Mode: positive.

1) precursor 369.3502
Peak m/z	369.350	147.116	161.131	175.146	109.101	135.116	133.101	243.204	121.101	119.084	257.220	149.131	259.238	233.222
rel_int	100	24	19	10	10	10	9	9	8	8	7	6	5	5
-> [M+H-2H2O]+ of C27H48O2; a weak lead is 5beta-cholestane-3alpha,7alpha-diol, CC(C)CCCC(C)C1CCC2C3C(O)CC4CC(O)CCC4(C)C3CCC12C or something close to it. Class: Steroids and steroid derivatives. Estimated probability 0.51. Retention time: 9.5 min.
Peaks:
  109.101 C8H13+
  119.084 C9H11+
  121.101 C9H13+
  133.101 C10H13+
  135.116 C10H15+
  147.116 C11H15+
  149.131 C11H17+
  161.131 C12H17+
  369.350 C27H45+ (precursor)
Ranked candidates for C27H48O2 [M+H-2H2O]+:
  5-beta-cholestan-3-beta,6-beta-diol, CC(C)CCCC(C)C1CCC2C3CC(O)C4CC(O)CCC4(C)C3CCC12C 13%
  CC(C)CCCC(C)C1CCC2C3CCC4CC(O)CC(O)C4(C)C3CCC12C 6%
  5beta-cholestane-3alpha,7alpha-diol, CC(C)CCCC(C)C1CCC2C3C(O)CC4CC(O)CCC4(C)C3CCC12C 5%
  5alpha-Hydroxycholesterol, CC(C)CCCC(C)C1CCC2C3CCC4(O)CC(O)CCC4(C)C3CCC12C 5%
  none of these 71%

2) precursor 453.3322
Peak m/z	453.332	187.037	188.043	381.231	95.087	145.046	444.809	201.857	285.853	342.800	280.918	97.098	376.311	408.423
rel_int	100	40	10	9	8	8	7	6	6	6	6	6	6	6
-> Ion formula probably C30H45O3+. A better scan would help confirm this. Retention time: 8.9 min.

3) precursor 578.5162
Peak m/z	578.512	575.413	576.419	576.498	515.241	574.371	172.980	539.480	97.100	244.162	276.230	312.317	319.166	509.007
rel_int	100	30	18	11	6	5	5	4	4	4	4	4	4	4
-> Ion formula probably C34H69NNaO4+. This ion alone may not settle the call. Retention time: 9.2 min.

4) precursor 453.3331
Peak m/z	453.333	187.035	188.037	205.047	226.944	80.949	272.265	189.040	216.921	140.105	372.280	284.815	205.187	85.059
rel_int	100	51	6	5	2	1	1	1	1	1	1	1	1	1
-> Ion formula probably C30H45O3+. A better scan would help confirm this. Retention time: 9.0 min.

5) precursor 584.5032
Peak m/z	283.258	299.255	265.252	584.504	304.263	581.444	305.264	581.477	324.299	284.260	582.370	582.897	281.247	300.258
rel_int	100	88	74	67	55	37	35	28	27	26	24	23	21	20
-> The ion is C36H67NNaO3+. This ion alone may not settle the call. Retention time: 9.4 min.

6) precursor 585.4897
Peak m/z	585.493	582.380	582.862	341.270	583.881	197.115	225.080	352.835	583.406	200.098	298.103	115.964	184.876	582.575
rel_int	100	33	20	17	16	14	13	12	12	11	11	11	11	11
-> Ion formula probably C38H65O4+. A better scan would help confirm this. Much of the strong signal is not assigned to this ion. Retention time: 9.3 min.

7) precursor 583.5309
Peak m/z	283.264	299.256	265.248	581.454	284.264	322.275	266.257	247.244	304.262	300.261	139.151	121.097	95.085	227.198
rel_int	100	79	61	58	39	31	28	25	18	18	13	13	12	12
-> Ion formula probably C36H71O5+. Retention time: 9.4 min.

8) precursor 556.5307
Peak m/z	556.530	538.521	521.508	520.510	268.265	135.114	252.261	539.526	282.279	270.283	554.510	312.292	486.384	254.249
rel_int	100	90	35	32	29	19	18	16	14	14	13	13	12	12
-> The ion is C34H70NO4+. A better scan would help confirm this. Retention time: 9.2 min.

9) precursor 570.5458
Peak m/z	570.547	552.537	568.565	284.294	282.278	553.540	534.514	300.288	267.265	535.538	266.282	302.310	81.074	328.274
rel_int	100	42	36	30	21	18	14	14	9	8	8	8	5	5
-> Ion formula probably C35H72NO4+. Estimated probability 0.58. Retention time: 9.5 min.
Peaks:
  266.282 C18H36N+
  282.278 C18H36NO+
  284.294 C18H38NO+
  300.288 C18H38NO2+
  552.537 C35H70NO3+ loss of H2O
  570.547 C35H72NO4+ (precursor)

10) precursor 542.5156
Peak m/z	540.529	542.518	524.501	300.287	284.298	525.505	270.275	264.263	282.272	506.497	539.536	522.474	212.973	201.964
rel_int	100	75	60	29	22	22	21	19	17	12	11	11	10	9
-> Ion formula probably C33H68NO4+. A better scan would help confirm this. Much of the strong signal is not assigned to this ion. Retention time: 9.0 min.

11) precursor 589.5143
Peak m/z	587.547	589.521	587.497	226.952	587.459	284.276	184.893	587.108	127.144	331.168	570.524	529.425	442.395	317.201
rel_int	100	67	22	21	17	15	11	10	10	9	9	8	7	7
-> Ion formula probably C36H70NaO4+. A better scan would help confirm this. Retention time: 9.4 min.

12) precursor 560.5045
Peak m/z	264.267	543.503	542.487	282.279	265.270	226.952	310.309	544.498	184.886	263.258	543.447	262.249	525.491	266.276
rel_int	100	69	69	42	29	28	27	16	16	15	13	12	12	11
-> Ion C36H66NO3+, likely [M+H]+ of C36H65NO3; structure open. A better scan would help confirm this. Estimated probability 0.82. Retention time: 9.0 min.
Peaks:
  264.267 C18H34N+
  282.279 C18H36NO+
  310.309 C20H40NO+

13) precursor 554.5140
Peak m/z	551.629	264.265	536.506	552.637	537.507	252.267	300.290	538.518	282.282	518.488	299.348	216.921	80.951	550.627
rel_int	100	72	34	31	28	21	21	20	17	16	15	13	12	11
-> The ion is C34H68NO4+. Much of the strong signal is not assigned to this ion. Retention time: 9.4 min.

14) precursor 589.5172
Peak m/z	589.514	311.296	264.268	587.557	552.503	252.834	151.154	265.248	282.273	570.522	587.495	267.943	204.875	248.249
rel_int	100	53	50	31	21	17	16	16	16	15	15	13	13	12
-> Ion formula probably C36H70NaO4+. A better scan would help confirm this. Retention time: 9.5 min.

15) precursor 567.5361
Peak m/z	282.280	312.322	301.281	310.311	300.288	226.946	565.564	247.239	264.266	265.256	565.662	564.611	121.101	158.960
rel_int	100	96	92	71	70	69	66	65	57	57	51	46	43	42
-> Ion formula probably C36H71O4+. A better scan would help confirm this. Much of the strong signal is not assigned to this ion. Retention time: 9.4 min.

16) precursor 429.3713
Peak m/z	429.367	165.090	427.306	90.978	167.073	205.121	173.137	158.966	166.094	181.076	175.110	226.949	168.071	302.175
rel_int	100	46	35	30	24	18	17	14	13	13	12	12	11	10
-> Not annotated. Retention time: 9.0 min.

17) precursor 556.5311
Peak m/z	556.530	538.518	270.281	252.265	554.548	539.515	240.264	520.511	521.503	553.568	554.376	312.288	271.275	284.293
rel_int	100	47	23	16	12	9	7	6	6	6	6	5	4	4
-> A weak lead: Cer 34:0;O3, C34H69NO4, [M+H]+. Estimated probability 0.68. Retention time: 9.2 min.
Peaks:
  270.281 C17H36NO+
  284.293 C18H38NO+
  312.288 C19H38NO2+
  520.511 C34H66NO2+ loss of 2 H2O
  538.518 C34H68NO3+ loss of H2O
  556.530 C34H70NO4+ (precursor)

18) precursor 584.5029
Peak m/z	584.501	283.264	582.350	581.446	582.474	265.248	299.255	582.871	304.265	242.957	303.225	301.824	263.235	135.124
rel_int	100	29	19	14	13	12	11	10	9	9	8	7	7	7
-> The ion is C36H67NNaO3+. This ion alone may not settle the call. Retention time: 9.4 min.

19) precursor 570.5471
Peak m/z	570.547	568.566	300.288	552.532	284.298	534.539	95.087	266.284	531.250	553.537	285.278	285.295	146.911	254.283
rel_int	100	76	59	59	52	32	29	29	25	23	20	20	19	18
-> Ion formula probably C35H72NO4+. A better scan would help confirm this. Retention time: 9.5 min.

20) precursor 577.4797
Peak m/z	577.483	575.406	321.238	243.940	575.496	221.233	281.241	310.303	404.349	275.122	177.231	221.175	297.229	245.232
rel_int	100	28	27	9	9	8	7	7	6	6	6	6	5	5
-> Ion formula probably C36H65O5+. A better scan would help confirm this. Retention time: 9.1 min.

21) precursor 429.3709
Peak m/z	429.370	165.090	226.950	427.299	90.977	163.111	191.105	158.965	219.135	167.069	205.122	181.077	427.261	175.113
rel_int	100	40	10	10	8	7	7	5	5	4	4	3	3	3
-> Ion formula probably C29H49O2+. Estimated probability 0.80. Retention time: 9.1 min.
Peaks:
  163.111 C11H15O+
  165.090 C10H13O2+
  175.113 C12H15O+
  191.105 C12H15O2+
  205.122 C13H17O2+
  429.370 C29H49O2+ (precursor)

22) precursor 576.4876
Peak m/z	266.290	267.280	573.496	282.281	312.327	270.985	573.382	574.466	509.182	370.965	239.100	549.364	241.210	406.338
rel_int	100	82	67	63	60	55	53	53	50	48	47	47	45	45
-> Ion formula probably C34H67NNaO4+. This ion alone may not settle the call. Retention time: 9.4 min.

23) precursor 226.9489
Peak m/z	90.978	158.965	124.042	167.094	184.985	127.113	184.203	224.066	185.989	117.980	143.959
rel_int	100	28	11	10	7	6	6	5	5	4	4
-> Likely salt cluster ion: C3H3O6Na4+. A better scan would help confirm this. Estimated probability 0.95. Retention time: 9.2 min.

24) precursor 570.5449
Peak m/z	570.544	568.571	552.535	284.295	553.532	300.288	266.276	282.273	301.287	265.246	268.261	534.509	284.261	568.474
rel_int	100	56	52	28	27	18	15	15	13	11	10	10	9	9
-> Ion formula probably C35H72NO4+. Retention time: 9.5 min.

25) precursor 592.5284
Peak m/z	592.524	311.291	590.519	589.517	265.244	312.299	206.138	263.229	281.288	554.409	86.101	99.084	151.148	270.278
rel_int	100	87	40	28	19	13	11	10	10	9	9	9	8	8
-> Ion formula probably C35H71NNaO4+. This ion alone may not settle the call. Retention time: 9.5 min.

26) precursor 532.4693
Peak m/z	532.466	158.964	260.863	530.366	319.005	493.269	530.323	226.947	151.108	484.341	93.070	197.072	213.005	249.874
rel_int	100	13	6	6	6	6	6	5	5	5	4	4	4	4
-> The ion is C32H63NNaO3+. This ion alone may not settle the call. Retention time: 9.2 min.

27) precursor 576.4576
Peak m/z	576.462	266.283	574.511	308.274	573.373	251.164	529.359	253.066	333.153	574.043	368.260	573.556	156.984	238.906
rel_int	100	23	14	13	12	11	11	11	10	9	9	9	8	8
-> Ion formula probably C33H63NNaO5+. This ion alone may not settle the call. Retention time: 9.4 min.

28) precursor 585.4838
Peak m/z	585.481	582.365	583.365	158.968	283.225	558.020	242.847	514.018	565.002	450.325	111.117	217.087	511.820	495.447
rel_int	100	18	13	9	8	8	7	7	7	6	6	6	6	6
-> Ion formula probably C38H65O4+. A better scan would help confirm this. Retention time: 9.3 min.

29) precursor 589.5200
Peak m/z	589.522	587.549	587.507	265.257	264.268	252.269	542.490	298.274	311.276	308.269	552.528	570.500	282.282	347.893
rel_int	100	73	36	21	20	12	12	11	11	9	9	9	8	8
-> Ion formula probably C36H70NaO4+. A better scan would help confirm this. Much of the strong signal is not assigned to this ion. Retention time: 9.5 min.

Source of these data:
Sample origin: Homo sapiens
MS platform: impact
Sample metadata: clinical group: healthy; method: C18 reverse phase, ESI positive, Maxis Impact HD; extract: ethanol-water (9:1); time: day 24; material: feces
Title: Malawi Legume Study
